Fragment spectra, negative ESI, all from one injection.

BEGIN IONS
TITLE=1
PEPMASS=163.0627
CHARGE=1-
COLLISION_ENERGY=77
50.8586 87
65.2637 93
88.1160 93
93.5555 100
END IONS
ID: Ion formula C7H7N4O-; adduct and structure open. A better scan would help confirm this. Much of the strong signal is not assigned to this ion. The spectrum may be mixed. Retention time: 19.4 min.

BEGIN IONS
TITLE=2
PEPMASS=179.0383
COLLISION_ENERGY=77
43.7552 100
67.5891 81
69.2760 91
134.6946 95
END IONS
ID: Best ion formula, uncertain: C6H11O4S-. A better scan would help confirm this. Much of the strong signal is not assigned to this ion. Retention time: 19.4 min.

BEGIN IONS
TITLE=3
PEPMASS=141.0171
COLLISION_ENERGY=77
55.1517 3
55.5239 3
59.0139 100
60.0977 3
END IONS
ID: Best ion formula, uncertain: C4H6NaO4-. Another ion of the same compound would help confirm this. Confidence 0.88. Retention time: 19.4 min.
Peak assignments: 59.0139: C2H3O2- (loss of C2H3NaO2)

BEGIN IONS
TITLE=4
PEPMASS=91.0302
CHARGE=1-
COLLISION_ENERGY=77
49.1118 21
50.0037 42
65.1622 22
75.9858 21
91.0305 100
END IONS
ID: Ion formula C5H3N2-; adduct and structure open. A better scan would help confirm this. Retention time: 19.4 min.

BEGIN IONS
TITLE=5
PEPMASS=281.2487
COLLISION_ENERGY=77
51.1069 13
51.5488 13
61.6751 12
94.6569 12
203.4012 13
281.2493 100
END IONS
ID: Ion formula C18H33O2-; adduct and structure open. A better scan would help confirm this. Retention time: 19.4 min.

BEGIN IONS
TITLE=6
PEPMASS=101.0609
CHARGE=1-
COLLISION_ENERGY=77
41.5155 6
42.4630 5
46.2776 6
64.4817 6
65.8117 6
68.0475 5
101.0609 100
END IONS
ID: Best ion formula, uncertain: C5H9O2-. A better scan would help confirm this. Retention time: 19.4 min.

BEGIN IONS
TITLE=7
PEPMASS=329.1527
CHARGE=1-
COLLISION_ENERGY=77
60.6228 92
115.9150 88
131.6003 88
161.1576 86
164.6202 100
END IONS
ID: Best ion formula, uncertain: C17H26ClO4-. A better scan would help confirm this. Much of the strong signal is not assigned to this ion. Retention time: 19.4 min.

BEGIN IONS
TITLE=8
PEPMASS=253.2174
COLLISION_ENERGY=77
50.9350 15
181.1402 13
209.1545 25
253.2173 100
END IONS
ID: C16H29O2-; most likely C16H30O2 as [M-H]-. No structure assigned. Retention time: 19.4 min.

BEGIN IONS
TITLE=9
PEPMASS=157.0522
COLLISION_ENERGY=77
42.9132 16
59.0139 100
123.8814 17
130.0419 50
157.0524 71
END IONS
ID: Ion formula C8H5N4-; adduct and structure open. A better scan would help confirm this. The spectrum may be mixed. Retention time: 19.4 min.

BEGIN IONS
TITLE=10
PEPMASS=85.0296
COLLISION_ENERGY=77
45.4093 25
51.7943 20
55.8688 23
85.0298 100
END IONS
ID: Best ion formula, uncertain: C4H5O2-. A better scan would help confirm this. Retention time: 19.4 min.

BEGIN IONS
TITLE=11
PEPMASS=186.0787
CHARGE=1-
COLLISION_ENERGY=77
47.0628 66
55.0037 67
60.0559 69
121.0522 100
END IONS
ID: Best ion formula, uncertain: C9H8N5-. Retention time: 19.4 min.

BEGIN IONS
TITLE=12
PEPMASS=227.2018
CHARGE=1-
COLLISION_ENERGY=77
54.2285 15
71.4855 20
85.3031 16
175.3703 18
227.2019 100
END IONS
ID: Ion formula C14H27O2-; adduct and structure open. A better scan would help confirm this. Retention time: 19.4 min.

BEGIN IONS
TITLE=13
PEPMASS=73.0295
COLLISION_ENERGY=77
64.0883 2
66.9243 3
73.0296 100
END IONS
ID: Ion formula C3H5O2-; adduct and structure open. A better scan would help confirm this. Retention time: 19.4 min.

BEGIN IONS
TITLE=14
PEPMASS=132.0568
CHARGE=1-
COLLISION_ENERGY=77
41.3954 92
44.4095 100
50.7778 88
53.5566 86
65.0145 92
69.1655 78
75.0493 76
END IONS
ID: Ion formula C7H6N3-; adduct and structure open. A better scan would help confirm this. Much of the strong signal is not assigned to this ion. Retention time: 19.4 min.

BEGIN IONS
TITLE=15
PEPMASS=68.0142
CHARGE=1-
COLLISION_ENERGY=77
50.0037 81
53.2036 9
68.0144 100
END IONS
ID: C3H2NO-; most likely C3H3NO as [M-H]-. No structure assigned. A better scan would help confirm this. Confidence 0.86. Retention time: 19.5 min.
Peak assignments: 68.0144: C3H2NO- (precursor); 50.0037: C3N- (loss of H2O)

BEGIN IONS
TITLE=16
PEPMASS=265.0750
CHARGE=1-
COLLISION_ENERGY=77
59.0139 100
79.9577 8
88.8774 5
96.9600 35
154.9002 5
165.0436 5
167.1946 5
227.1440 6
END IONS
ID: Best ion formula, uncertain: C10H17O6S-. A better scan would help confirm this. Confidence 0.85. Retention time: 19.5 min.
Peak assignments: 96.9600: HO4S-; 59.0139: C2H3O2-

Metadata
Source: Escherichia coli
MS platform: Thermo Orbitrap Exploris 240
Time: 2 h
Material: bacterial cell pellet
Strain: clinical isolate
Treatment: untreated growth control
This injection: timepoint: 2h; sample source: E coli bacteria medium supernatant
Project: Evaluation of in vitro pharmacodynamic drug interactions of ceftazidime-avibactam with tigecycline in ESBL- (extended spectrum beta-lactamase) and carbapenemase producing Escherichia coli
